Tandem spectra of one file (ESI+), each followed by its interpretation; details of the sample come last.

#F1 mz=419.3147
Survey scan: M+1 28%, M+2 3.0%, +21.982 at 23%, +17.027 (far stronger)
LARGE (above 20% of base peak):
57.0699 [C4H9+],71.0853 [C5H11+],85.1009 [C6H13+],149.0231 [C8H5O3+]
MEDIUM (5-20%):
60.0763,63.9023,92.0082,383.4459,397.1290
Assignment: Ion C26H43O4+, likely [M+H]+ of C26H42O4; structure open. Confidence 0.97. Elutes at 1065 s. CE 30.
Ranked candidates for C26H42O4 [M+H]+: 0.30 Diisononyl phthalate, CC(C)CCCCCCOC(=O)c1ccccc1C(=O)OCCCCCCC(C)C | 0.05 Bis(3,5,5-trimethylhexyl) phthalate, CC(CCOC(=O)c1ccccc1C(=O)OCCC(C)CC(C)(C)C)CC(C)(C)C | 0.03 bis(2,4-dimethylheptyl) benzene-1,2-dicarboxylate, CCCC(C)CC(C)COC(=O)c1ccccc1C(=O)OCC(C)CC(C)CCC | 0.62 something else

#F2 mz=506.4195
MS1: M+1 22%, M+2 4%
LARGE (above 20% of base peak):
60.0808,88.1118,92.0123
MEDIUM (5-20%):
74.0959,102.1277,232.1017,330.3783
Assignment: Ion formula probably C31H56NO4+. Confidence 0.70. Elutes at 1065 s. CE 30.

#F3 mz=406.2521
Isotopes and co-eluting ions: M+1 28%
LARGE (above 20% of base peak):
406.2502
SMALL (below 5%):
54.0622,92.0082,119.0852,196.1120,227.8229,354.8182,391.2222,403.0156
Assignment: The ion is C30H32N+. This scan alone may not settle the call. Elutes at 1066 s. CE 30.

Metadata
Organism or sample type: Mus musculus
MS platform: Thermo Q Exactive Orbitrap
Run details: dose: 100 uM; material: differentiated adipocytes (cultured cells); time: 96 h; genotype: wild type; treatment: branched-chain fatty acid mix (iso-FA 16:0, iso-FA 17:0, anteiso-FA 17:0); strain: 3T3-L1
Dataset: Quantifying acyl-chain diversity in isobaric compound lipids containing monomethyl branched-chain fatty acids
